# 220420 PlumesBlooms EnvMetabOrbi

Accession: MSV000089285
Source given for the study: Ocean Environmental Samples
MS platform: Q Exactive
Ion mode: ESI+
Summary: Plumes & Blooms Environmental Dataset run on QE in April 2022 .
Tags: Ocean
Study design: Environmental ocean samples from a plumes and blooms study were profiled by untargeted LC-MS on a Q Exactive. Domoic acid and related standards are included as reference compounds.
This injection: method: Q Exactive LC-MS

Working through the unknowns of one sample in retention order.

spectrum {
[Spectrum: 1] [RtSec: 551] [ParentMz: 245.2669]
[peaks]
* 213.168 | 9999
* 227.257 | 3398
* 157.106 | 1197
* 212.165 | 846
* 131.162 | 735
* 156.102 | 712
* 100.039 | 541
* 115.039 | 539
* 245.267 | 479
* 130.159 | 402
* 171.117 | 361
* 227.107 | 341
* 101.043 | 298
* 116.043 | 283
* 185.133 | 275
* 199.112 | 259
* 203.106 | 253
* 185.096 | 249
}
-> Best ion formula, uncertain: C15H34NO+. What was isolated is the M+1 isotope of that ion.

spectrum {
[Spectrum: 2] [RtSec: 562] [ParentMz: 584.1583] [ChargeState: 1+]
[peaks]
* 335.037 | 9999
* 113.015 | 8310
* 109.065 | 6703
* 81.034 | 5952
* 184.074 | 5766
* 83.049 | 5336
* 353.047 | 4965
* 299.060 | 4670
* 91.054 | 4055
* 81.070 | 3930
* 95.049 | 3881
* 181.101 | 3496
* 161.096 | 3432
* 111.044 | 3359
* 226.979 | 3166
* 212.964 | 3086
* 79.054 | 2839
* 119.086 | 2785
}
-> By mass alone: 161.096 C11H13O+, 119.086 C9H11+, 111.044 C6H7O2+, 109.065 C7H9O+, 95.049 C6H7O+, 91.054 C7H7+, 83.049 C5H7O+, 81.070 C6H9+, 81.034 C5H5O+, 79.054 C6H7+. Commonly read as 91.054 (benzyl or tropylium), though other structures fit.

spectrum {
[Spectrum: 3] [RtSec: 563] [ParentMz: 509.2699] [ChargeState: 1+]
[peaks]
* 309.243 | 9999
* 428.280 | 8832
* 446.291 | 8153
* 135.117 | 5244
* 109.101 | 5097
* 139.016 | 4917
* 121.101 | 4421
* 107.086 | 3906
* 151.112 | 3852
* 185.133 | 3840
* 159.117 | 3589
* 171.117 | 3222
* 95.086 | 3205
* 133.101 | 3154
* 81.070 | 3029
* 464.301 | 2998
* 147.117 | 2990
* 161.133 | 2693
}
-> By mass alone: 171.117 C13H15+, 161.133 C12H17+, 159.117 C12H15+, 151.112 C10H15O+, 147.117 C11H15+, 135.117 C10H15+, 133.101 C10H13+, 121.101 C9H13+, 109.101 C8H13+, 107.086 C8H11+, 95.086 C7H11+, 81.070 C6H9+.
